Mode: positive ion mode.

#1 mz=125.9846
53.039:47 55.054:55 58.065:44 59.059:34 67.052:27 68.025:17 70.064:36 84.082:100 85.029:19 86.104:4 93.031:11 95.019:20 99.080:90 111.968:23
Formula: undetermined. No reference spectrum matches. Retention time: 3.5 min.

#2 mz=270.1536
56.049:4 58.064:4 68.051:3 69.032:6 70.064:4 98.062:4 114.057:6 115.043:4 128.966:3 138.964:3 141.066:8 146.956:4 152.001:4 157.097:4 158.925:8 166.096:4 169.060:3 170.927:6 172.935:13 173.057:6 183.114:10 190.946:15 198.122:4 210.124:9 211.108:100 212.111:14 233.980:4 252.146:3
Ion formula probably C11H20N5O3+. Likely class: Carboxylic acids and derivatives. Confidence 0.63. Retention time: 3.5 min.

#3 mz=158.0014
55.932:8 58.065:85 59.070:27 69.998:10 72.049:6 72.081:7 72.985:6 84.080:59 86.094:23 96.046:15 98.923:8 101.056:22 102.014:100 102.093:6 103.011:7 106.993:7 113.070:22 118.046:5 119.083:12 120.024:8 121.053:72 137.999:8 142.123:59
Formula: undetermined. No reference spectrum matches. Retention time: 3.5 min.

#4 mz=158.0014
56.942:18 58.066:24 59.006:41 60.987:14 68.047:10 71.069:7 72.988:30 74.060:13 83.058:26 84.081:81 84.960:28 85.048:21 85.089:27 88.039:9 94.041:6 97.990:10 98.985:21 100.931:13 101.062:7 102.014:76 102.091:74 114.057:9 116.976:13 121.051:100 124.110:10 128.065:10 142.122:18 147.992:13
Formula: undetermined. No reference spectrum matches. Retention time: 3.6 min.

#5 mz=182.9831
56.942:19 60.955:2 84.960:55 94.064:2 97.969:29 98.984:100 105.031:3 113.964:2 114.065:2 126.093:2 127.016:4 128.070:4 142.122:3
Likely inorganic or metal-containing ion. Confidence 0.80. Retention time: 3.6 min.

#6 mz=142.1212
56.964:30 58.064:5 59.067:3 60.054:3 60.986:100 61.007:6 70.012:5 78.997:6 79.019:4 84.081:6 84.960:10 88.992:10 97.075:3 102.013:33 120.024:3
Ion formula probably C8H16NO+. Much of the strong signal is not assigned to this ion. Retention time: 3.6 min.

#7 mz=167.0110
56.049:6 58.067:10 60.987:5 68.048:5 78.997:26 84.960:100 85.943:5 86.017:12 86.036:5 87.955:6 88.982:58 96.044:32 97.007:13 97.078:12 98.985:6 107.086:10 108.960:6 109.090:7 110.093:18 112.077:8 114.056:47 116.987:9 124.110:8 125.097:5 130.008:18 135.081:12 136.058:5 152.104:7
Likely inorganic or metal-containing ion. A better scan would help confirm this. Confidence 0.78. Retention time: 3.6 min.

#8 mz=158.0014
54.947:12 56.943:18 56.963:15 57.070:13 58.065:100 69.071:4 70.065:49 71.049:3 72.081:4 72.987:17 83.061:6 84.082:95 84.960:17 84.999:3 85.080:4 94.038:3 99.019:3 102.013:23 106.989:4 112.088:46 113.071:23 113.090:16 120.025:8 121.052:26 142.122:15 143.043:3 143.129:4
Formula: undetermined. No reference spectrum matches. Retention time: 3.6 min.

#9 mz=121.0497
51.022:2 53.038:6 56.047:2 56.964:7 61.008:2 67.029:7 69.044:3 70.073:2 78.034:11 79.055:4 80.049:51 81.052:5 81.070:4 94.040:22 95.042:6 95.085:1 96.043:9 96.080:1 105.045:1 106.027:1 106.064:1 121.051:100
Neutral losses: HCN to 94.040. The ion is C5H5N4+. Retention time: 3.7 min.

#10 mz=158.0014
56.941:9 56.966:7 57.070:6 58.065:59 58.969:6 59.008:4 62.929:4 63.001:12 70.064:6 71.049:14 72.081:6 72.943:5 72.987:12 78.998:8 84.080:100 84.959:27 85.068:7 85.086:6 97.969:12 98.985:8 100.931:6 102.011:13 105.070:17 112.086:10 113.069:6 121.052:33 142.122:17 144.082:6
Formula: undetermined. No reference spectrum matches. Retention time: 3.7 min.

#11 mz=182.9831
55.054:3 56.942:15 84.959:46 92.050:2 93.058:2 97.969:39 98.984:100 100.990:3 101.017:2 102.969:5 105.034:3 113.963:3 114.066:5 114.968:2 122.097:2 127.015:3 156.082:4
Likely inorganic or metal-containing ion. Confidence 0.80. Retention time: 3.7 min.

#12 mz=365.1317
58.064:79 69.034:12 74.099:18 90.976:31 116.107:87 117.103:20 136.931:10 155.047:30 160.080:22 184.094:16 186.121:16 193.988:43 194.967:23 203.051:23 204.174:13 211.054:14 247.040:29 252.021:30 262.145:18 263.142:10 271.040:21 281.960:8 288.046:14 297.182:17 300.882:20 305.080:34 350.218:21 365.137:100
By mass alone: 117.103 C5H13N2O+, 69.034 C4H5O+, 58.064 C3H8N+. Formula: undetermined. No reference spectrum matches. Retention time: 3.7 min.

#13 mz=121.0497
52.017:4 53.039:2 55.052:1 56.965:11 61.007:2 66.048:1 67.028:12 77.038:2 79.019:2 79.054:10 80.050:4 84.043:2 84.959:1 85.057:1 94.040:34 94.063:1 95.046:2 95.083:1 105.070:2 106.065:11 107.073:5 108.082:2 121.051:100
Neutral losses: HCN to 94.040. [M+H]+ of C5H4N4; best candidate, uncertain: Purine, c1ncc2nc[nH]c2n1. A better scan would help confirm this. Confidence 0.67. Retention time: 3.8 min.
Chance of each structure for C5H4N4 [M+H]+: Purine, c1ncc2nc[nH]c2n1 (0.67) | something else (0.33)

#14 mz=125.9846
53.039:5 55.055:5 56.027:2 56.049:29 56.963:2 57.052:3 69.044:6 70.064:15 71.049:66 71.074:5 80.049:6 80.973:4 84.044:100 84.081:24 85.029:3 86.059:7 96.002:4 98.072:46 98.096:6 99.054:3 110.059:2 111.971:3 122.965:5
Formula: undetermined. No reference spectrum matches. Retention time: 3.8 min.

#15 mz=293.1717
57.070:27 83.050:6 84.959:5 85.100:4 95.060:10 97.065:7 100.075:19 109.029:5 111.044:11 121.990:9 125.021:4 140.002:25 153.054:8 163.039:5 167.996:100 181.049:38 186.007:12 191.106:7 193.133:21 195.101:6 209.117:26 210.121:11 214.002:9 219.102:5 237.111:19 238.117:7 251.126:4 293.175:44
Neutral losses: C4H8 to 237.111. The ion is C17H25O4+. A better scan would help confirm this. Much of the strong signal is not assigned to this ion. Retention time: 3.9 min.

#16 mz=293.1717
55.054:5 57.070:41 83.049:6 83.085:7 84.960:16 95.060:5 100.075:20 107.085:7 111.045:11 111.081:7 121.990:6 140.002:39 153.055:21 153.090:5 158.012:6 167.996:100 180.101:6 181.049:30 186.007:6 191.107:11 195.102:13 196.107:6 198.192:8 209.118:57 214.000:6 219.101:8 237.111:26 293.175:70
Neutral losses: C4H8 to 237.111. Ion formula probably C17H25O4+. A better scan would help confirm this. Confidence 0.89. Retention time: 3.9 min.

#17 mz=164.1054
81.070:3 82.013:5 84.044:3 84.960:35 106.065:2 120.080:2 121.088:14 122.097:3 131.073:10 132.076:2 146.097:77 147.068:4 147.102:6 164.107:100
Neutral losses: H2O to 146.097. Ion C10H14NO+, likely [M+H]+ of C10H13NO; structure open. Confidence 0.88. Retention time: 3.9 min.

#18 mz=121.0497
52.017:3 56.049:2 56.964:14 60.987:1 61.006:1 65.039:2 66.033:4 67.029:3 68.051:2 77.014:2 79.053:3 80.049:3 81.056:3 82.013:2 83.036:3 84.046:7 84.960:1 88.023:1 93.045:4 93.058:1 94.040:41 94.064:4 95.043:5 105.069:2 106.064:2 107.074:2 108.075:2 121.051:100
Neutral losses: HCN to 94.040. [M+H]+ of C5H4N4; best candidate, uncertain: Purine, c1ncc2nc[nH]c2n1. Confidence 0.67. Retention time: 3.9 min.
Chance of each structure for C5H4N4 [M+H]+: Purine, c1ncc2nc[nH]c2n1 (0.67) | 2,4,7,8-tetrazabicyclo[4.2.1]nona-1(8),2,4,6(9)-tetraene, C1=NC=Nc2cc1[nH]n2 (0.03) | something else (0.30)

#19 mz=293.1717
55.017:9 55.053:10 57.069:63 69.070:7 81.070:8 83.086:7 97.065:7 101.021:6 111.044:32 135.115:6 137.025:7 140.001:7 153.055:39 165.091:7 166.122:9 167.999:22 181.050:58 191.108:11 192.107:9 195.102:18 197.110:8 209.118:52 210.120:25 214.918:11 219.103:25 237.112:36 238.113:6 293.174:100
Neutral losses: C4H8 to 237.112. Ion formula probably C17H25O4+. A better scan would help confirm this. Confidence 0.86. Retention time: 4.0 min.

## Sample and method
Sample origin: Streptomyces sp.
Run details: material: mycelium; strain: CBMAI 2043
Dataset: Endophytic Streptomyces sp. CBMAI 2043
Accession: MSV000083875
